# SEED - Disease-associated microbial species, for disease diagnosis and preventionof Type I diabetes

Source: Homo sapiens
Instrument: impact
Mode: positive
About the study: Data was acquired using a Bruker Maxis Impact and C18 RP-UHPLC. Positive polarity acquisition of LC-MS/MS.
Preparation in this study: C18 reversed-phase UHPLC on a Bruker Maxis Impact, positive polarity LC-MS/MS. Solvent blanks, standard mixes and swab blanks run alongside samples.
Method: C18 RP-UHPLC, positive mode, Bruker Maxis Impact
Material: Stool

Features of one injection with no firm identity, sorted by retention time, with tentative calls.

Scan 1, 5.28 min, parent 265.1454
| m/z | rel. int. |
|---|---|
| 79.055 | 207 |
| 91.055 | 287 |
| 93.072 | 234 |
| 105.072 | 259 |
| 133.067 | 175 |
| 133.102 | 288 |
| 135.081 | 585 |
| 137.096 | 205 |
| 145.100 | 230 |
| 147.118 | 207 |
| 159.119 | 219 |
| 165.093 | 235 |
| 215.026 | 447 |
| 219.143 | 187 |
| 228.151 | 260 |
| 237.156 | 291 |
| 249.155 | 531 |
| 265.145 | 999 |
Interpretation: Best ion formula, uncertain: C15H21O4+.

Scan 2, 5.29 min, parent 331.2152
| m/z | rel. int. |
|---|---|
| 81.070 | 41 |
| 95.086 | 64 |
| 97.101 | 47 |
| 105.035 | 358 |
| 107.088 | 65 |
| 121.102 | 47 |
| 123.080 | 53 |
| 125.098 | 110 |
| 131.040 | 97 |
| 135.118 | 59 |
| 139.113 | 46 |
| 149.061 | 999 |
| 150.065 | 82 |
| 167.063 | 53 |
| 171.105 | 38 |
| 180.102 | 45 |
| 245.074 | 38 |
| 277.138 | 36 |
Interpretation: Best ion formula, uncertain: C17H31O6+. Another ion of the same compound would help confirm this.
Fragment ions: m/z 81.070 C6H9+; m/z 95.086 C7H11+; m/z 97.101 C7H13+; m/z 105.035 C7H5O+; m/z 121.102 C9H13+; m/z 123.080 C8H11O+; m/z 125.098 C8H13O+; m/z 135.118 C10H15+; m/z 139.113 C9H15O+; m/z 149.061 C9H9O2+

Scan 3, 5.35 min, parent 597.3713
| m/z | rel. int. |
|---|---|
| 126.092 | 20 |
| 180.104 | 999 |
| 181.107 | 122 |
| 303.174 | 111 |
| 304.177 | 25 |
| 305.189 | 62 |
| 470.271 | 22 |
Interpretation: [M+H]+ of C33H48N4O6; best candidate, uncertain: Stercobilinogen, CCC1C(=O)NC(Cc2[nH]c(Cc3[nH]c(CC4NC(=O)C(C)C4CC)c(C)c3CCC(=O)O)c(CCC(=O)O)c2C)C1C. Likely class: Tetrapyrroles and derivatives. A better scan would help confirm this.
Possible structures for C33H48N4O6 [M+H]+ (probability): Stercobilinogen, CCC1C(=O)NC(Cc2[nH]c(Cc3[nH]c(CC4NC(=O)C(C)C4CC)c(C)c3CCC(=O)O)c(CCC(=O)O)c2C)C1C 0.60; other 0.40
Fragment ions: m/z 180.104 C10H14NO2+; m/z 303.174 C22H23O+; m/z 305.189 C22H25O+

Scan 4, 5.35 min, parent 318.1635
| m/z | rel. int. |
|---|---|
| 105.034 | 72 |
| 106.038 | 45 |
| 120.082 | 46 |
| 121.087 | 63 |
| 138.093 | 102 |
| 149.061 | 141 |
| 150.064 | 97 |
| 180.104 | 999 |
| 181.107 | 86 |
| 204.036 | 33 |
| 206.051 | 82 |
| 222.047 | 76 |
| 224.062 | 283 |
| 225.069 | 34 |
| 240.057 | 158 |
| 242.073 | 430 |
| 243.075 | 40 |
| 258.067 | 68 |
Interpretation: Best ion formula, uncertain: C13H24N3O6+. This spectrum alone may not be enough to confirm it. Much of the strong signal is not assigned to this ion.

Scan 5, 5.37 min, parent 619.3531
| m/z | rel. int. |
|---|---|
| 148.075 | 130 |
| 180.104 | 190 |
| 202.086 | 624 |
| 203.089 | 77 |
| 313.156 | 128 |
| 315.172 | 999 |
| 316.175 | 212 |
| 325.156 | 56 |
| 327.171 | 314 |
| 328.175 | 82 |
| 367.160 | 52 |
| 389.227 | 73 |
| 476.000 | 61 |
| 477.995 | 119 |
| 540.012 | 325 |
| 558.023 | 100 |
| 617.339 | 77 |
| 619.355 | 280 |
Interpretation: [M+Na]+ of C33H48N4O6; best candidate, uncertain: Stercobilinogen, CCC1C(=O)NC(Cc2[nH]c(Cc3[nH]c(CC4NC(=O)C(C)C4CC)c(C)c3CCC(=O)O)c(CCC(=O)O)c2C)C1C. A better scan would help confirm this.
Possible structures for C33H48N4O6 [M+Na]+ (probability): Stercobilinogen, CCC1C(=O)NC(Cc2[nH]c(Cc3[nH]c(CC4NC(=O)C(C)C4CC)c(C)c3CCC(=O)O)c(CCC(=O)O)c2C)C1C 0.63; other 0.37
Fragment ions: m/z 180.104 C10H14NO2+

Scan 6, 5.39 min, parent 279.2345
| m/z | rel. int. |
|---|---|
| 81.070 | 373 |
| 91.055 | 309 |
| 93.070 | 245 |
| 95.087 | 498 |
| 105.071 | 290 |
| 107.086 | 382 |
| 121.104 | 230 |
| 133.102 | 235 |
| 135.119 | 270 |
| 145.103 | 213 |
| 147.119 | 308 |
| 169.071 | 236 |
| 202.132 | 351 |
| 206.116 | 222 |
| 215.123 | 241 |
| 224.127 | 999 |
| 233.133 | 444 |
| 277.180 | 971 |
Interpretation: Ion formula C18H31O2+; adduct and structure open. A better scan would help confirm this. Much of the strong signal is not assigned to this ion.

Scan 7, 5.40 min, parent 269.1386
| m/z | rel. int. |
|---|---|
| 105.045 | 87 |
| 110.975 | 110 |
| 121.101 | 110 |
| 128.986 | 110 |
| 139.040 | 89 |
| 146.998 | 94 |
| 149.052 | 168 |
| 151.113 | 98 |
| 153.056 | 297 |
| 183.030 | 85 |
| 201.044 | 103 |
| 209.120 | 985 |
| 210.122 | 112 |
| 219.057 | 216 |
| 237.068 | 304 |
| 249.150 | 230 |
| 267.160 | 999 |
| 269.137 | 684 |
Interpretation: Ion formula C14H21O5+; adduct and structure open. A better scan would help confirm this. Much of the strong signal is not assigned to this ion.

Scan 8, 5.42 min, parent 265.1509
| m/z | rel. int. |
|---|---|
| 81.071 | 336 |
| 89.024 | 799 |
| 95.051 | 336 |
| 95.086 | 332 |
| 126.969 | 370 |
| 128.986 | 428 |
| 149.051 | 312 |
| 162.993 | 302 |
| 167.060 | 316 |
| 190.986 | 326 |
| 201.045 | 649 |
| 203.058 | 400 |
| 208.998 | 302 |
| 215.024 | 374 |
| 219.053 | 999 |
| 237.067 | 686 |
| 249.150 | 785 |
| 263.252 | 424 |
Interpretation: Fragments with one fitting formula: 95.086 C7H11+, 81.071 C6H9+.

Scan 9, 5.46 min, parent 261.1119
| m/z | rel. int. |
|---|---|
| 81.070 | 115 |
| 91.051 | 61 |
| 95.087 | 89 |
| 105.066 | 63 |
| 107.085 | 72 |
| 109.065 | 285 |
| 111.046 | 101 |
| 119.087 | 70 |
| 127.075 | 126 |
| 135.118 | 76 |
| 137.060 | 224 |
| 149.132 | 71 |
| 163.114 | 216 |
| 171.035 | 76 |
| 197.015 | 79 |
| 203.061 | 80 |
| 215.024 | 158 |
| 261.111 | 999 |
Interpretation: Fragments with one fitting formula: 135.118 C10H15+, 95.087 C7H11+.

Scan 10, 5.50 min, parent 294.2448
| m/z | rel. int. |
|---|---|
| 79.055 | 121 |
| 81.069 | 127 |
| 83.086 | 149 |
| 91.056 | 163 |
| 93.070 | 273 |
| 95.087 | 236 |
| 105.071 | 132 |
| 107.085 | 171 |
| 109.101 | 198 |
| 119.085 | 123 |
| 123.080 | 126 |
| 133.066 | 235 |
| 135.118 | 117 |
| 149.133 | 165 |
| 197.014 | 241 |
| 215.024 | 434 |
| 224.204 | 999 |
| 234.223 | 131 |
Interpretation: Best ion formula, uncertain: C18H32NO2+. A better scan would help confirm this.
Fragment ions: m/z 79.055 C6H7+; m/z 81.069 C6H9+; m/z 83.086 C6H11+; m/z 91.056 C7H7+; m/z 93.070 C7H9+; m/z 95.087 C7H11+; m/z 105.071 C8H9+; m/z 107.085 C8H11+; m/z 109.101 C8H13+; m/z 119.085 C9H11+; m/z 123.080 C8H11O+; m/z 133.066 C9H9O+; m/z 135.118 C10H15+; m/z 149.133 C11H17+; m/z 234.223 C16H28N+ (C2H4O2 lost)

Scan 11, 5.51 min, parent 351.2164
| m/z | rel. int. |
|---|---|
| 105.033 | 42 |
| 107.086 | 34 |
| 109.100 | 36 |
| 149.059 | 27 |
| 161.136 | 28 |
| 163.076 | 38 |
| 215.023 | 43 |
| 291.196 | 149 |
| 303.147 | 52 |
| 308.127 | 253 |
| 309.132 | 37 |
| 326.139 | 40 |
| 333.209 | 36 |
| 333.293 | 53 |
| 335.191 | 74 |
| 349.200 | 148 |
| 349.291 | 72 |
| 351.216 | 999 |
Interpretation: Best ion formula, uncertain: C20H31O5+.

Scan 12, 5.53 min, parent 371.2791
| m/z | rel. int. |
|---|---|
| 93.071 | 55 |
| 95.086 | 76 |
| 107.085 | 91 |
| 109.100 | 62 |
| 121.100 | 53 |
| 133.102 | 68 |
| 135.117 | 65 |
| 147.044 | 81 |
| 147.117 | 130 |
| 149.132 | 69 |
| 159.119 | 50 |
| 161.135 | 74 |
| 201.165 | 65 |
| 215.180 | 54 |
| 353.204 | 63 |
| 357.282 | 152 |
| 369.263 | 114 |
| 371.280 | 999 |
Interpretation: Best ion formula, uncertain: C21H39O5+. This spectrum alone may not be enough to confirm it.
Fragment ions: m/z 93.071 C7H9+; m/z 95.086 C7H11+; m/z 107.085 C8H11+; m/z 109.100 C8H13+; m/z 121.100 C9H13+; m/z 133.102 C10H13+; m/z 135.117 C10H15+; m/z 147.044 C9H7O2+; m/z 147.117 C11H15+; m/z 149.132 C11H17+; m/z 201.165 C15H21+; m/z 371.280 C21H39O5+ precursor

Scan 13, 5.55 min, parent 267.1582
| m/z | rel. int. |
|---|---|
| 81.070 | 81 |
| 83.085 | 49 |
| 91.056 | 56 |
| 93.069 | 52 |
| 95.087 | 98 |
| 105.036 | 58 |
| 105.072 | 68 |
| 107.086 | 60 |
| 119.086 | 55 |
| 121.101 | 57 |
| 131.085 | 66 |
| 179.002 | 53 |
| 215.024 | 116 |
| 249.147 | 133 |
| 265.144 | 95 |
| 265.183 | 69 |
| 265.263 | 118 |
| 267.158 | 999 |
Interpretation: Likely formula C15H22O4 ([M+H]+, ion C15H23O4+).

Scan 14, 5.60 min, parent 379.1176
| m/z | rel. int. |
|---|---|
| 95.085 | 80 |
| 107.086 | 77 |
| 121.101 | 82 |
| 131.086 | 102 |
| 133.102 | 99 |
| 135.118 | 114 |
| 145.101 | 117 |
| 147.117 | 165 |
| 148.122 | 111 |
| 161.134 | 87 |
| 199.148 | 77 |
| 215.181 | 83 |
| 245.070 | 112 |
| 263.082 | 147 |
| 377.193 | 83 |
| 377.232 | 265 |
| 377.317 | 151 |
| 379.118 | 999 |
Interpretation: Fragments with one fitting formula: 135.118 C10H15+, 131.086 C10H11+, 107.086 C8H11+.

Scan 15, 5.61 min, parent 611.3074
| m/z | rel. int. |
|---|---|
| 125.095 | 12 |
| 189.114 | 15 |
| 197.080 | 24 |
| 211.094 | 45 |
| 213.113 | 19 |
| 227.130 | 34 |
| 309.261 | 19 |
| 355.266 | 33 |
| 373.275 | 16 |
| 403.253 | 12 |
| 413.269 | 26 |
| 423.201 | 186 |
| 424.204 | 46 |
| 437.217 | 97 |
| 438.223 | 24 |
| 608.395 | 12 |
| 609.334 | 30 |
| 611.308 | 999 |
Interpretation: Best ion formula, uncertain: C29H48NaO12+.
Fragment ions: m/z 189.114 C9H17O4+; m/z 213.113 C11H17O4+; m/z 227.130 C12H19O4+; m/z 355.266 C24H35O2+; m/z 611.308 C29H48NaO12+ precursor

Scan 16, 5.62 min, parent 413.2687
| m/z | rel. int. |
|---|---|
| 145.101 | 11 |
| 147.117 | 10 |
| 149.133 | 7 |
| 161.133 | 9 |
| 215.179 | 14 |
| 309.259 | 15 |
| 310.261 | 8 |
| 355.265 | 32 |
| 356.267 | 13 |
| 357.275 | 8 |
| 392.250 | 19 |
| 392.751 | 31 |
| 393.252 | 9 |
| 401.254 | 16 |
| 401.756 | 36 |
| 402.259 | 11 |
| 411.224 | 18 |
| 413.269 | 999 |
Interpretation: Ion formula C24H38NaO4+; adduct and structure open. Likely class: Steroids and steroid derivatives. A better scan would help confirm this.
Fragment ions: m/z 145.101 C11H13+; m/z 147.117 C11H15+; m/z 149.133 C11H17+; m/z 161.133 C12H17+; m/z 215.179 C16H23+; m/z 309.259 C23H33+; m/z 355.265 C24H35O2+ (H3NaO2 lost); m/z 413.269 C24H38NaO4+ precursor

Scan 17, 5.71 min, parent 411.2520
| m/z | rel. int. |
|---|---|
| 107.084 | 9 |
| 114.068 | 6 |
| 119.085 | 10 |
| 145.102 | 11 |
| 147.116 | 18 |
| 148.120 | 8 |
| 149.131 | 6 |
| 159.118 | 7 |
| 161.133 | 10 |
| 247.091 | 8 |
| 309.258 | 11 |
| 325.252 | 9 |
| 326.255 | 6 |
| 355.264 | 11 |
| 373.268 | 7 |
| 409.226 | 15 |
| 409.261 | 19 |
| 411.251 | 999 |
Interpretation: Ion formula C24H36NaO4+; adduct and structure open. Likely class: Steroids and steroid derivatives. A better scan would help confirm this.
Fragment ions: m/z 119.085 C9H11+; m/z 145.102 C11H13+; m/z 147.116 C11H15+; m/z 159.118 C12H15+; m/z 161.133 C12H17+; m/z 247.091 C12H16NaO4+; m/z 411.251 C24H36NaO4+ precursor

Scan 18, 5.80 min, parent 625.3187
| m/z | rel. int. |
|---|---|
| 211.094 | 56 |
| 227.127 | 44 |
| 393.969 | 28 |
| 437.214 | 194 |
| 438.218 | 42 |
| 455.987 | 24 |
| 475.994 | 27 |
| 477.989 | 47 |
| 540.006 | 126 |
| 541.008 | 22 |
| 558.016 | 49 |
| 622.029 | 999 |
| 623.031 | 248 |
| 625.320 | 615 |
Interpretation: Best ion formula, uncertain: C30H50NaO12+. A better scan would help confirm this. Much of the strong signal is not assigned to this ion.

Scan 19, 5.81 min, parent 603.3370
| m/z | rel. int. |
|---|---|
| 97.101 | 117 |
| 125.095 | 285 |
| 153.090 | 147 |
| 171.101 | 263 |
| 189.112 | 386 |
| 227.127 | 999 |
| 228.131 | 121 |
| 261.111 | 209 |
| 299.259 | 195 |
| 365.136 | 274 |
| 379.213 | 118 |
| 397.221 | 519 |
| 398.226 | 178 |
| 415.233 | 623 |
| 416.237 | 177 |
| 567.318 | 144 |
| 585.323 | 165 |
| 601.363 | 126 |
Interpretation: Best ion formula, uncertain: C30H51O12+.
Fragment ions: m/z 97.101 C7H13+; m/z 125.095 C8H13O+; m/z 153.090 C9H13O2+; m/z 171.101 C9H15O3+; m/z 189.112 C9H17O4+; m/z 227.127 C12H19O4+; m/z 261.111 C15H17O4+; m/z 299.259 C18H35O3+; m/z 379.213 C21H31O6+; m/z 397.221 C21H33O7+; m/z 415.233 C21H35O8+; m/z 567.318 C30H47O10+ (2 H2O lost); m/z 585.323 C30H49O11+ (H2O lost)

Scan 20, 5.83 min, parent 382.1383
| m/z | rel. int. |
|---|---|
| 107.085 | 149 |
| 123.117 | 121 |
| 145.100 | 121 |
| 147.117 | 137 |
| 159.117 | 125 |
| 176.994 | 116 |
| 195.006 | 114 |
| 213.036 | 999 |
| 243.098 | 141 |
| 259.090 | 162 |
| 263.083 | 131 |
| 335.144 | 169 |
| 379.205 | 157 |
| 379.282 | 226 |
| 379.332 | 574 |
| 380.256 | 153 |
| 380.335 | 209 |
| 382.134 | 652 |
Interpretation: Fragments with one fitting formula: 123.117 C9H15+.

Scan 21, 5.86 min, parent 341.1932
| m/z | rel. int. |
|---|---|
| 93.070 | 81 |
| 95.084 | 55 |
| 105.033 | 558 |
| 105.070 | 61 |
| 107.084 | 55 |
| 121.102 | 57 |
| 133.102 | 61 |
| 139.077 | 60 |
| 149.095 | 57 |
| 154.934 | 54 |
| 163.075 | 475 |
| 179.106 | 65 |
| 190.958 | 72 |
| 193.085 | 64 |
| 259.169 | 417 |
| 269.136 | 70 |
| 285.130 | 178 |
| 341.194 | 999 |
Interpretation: Formula candidates: C18H29O6+ 0.17. Precursor loses C4H8 to 285.130. Fragments with one fitting formula: 121.102 C9H13+, 93.070 C7H9+.

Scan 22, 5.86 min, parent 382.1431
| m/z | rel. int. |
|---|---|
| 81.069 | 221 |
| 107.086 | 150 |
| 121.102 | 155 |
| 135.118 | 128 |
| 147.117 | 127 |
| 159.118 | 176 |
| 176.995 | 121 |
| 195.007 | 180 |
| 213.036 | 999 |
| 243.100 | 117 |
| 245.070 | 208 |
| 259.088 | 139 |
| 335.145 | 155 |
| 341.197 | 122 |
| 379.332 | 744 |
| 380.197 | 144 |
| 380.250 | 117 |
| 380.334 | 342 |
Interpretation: Fragments with one fitting formula: 135.118 C10H15+, 121.102 C9H13+.

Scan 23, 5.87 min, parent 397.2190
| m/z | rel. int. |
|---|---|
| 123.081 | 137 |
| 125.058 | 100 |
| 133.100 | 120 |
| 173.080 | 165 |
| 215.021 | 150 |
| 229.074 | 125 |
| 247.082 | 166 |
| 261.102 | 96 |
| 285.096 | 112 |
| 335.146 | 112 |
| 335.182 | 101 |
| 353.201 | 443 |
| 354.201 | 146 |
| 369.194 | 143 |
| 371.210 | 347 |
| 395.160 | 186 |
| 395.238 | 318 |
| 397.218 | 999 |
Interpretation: No confident match or formula.

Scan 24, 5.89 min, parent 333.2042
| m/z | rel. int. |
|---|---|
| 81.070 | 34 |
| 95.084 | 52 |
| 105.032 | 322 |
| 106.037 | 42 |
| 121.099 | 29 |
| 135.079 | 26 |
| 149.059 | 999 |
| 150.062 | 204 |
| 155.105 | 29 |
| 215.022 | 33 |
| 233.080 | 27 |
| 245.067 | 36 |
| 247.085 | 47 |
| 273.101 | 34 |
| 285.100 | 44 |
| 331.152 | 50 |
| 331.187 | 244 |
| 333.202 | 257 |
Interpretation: Best ion formula, uncertain: C20H29O4+. A better scan would help confirm this.
Fragment ions: m/z 95.084 C7H11+; m/z 105.032 C7H5O+; m/z 149.059 C9H9O2+; m/z 333.202 C20H29O4+ precursor

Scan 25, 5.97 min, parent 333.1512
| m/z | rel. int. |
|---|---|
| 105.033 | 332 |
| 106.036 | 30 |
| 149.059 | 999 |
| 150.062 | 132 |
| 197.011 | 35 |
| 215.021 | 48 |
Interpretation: [M+NH4]+ of C18H18O5; best candidate, uncertain: Diethylene glycol dibenzoate, O=C(OCCOCCOC(=O)c1ccccc1)c1ccccc1. The selected precursor is its M+1 isotope peak.
